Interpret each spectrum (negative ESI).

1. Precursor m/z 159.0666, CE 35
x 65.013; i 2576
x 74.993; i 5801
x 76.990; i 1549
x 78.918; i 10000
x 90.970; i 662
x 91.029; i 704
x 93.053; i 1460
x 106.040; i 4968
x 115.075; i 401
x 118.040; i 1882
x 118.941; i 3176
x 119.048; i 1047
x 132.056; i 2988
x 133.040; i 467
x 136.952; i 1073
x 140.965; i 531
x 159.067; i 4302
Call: Mass differences fit HCN to 132.056. Best ion formula, uncertain: C8H7N4-. The call may need more than this one scan. Much of the strong signal is not assigned to this ion. RT = 18.6 min

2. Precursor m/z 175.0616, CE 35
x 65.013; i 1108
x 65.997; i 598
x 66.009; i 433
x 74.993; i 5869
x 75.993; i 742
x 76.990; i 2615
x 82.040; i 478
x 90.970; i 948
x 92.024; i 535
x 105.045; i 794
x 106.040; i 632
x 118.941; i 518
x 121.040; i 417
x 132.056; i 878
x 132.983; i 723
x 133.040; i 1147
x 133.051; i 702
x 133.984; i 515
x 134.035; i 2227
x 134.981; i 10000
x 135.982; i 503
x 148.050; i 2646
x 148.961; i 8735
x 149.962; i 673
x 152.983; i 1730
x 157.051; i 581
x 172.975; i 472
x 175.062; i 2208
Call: Best ion formula, uncertain: C7H11O5-. Much of the strong signal is not assigned to this ion. RT = 18.6 min

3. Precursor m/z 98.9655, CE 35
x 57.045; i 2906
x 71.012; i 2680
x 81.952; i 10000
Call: Likely inorganic or metal-containing ion. A better scan would help confirm this. Estimated probability 0.78. RT = 18.5 min

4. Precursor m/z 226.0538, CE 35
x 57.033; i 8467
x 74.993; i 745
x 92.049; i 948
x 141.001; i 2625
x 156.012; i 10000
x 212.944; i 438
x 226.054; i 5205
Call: Best ion formula, uncertain: C10H12NO3S-. The call may need more than this one scan. RT = 18.7 min

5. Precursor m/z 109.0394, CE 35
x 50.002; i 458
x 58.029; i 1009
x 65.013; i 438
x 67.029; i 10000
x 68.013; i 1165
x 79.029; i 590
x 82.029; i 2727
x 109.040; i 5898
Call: Mass differences fit HCN to 82.029, C2H2O to 67.029. RT = 18.7 min

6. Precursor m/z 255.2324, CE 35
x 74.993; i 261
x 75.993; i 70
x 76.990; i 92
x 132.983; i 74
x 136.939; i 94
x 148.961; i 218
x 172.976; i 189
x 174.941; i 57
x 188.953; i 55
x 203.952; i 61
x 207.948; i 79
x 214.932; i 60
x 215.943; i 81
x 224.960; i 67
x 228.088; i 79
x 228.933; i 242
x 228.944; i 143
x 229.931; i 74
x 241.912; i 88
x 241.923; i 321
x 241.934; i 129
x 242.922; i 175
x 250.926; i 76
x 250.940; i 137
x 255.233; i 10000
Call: Best ion formula, uncertain: C16H31O2-. RT = 18.6 min

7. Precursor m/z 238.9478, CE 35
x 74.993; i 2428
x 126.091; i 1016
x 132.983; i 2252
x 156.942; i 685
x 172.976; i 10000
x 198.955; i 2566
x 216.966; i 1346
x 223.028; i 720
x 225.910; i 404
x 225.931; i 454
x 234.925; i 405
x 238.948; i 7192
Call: Likely inorganic or metal-containing ion. Estimated probability 0.80. RT = 18.6 min

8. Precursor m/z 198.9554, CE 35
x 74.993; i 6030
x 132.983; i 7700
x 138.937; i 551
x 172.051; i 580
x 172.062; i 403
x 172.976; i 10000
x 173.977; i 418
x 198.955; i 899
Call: Likely inorganic or metal-containing ion. Estimated probability 0.80. RT = 18.6 min

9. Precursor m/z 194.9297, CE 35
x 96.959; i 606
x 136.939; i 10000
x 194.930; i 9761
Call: Likely inorganic or metal-containing ion. Estimated probability 0.80. RT = 18.6 min

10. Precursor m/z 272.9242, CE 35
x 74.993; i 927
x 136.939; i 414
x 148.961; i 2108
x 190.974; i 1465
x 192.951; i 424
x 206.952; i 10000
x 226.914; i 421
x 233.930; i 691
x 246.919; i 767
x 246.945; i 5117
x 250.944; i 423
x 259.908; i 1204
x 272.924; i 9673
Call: Likely inorganic or metal-containing ion. Estimated probability 0.80. RT = 18.5 min

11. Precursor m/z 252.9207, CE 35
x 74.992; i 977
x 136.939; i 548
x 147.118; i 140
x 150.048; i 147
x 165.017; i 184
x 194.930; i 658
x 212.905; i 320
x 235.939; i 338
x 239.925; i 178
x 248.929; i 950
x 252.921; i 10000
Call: Likely inorganic or metal-containing ion. Estimated probability 0.80. RT = 18.6 min

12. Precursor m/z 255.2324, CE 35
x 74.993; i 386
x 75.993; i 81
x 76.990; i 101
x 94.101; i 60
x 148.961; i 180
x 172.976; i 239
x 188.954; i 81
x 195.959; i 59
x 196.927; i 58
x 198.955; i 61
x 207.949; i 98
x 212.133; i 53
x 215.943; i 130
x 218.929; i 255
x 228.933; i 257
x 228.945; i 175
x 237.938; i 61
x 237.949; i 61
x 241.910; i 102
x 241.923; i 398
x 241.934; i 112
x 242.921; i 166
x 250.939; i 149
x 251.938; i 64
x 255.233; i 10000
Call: Best ion formula, uncertain: C16H31O2-. RT = 18.8 min

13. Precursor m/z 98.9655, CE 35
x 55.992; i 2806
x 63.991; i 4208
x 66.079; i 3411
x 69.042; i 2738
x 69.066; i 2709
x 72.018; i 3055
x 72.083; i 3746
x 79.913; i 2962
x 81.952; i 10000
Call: Likely inorganic or metal-containing ion. A better scan would help confirm this. Estimated probability 0.78. RT = 18.7 min

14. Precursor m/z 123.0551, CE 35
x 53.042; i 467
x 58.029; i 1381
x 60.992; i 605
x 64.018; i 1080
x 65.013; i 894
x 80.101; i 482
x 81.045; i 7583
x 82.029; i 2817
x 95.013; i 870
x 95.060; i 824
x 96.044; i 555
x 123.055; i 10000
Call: Mass differences fit CO to 95.060, C2H2O to 81.045. RT = 18.7 min

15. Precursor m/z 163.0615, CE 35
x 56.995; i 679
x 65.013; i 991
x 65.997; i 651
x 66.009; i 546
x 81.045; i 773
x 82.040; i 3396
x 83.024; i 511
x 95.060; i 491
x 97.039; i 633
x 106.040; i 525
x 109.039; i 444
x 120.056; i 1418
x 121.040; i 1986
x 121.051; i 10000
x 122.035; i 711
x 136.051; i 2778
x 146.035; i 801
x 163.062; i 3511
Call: Mass differences fit HCN to 136.051, C2H2O to 121.051, HNCO to 120.056. RT = 18.6 min

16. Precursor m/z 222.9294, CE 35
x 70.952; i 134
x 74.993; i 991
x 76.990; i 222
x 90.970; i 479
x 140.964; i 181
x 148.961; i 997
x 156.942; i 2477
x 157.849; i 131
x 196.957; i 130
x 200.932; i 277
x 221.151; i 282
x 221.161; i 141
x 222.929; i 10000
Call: Likely inorganic or metal-containing ion. Estimated probability 0.80. RT = 18.8 min

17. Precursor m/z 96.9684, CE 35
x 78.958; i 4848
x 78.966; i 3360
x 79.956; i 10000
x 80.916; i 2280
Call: Likely inorganic or metal-containing ion. Estimated probability 0.80. The spectrum may be mixed. RT = 18.4 min

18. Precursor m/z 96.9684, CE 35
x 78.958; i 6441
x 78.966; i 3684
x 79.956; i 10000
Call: Likely inorganic or metal-containing ion. Estimated probability 0.80. The spectrum may be mixed. RT = 18.6 min

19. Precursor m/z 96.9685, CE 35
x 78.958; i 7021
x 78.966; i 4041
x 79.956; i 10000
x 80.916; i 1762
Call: Likely inorganic or metal-containing ion. Estimated probability 0.80. The spectrum may be mixed. RT = 18.8 min

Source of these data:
Acquired on: Q Exactive
Sample: latitude and longitude as deposited: 48.15 N, 123.01 W; method: HILIC negative mode DDA; treatment: 13C7,15N-labelled homarine; setting: Puget Sound seawater, 8 m depth, summer; time: 48 hours; dose: 90 nM; material: marine particulate matter on filter
Study: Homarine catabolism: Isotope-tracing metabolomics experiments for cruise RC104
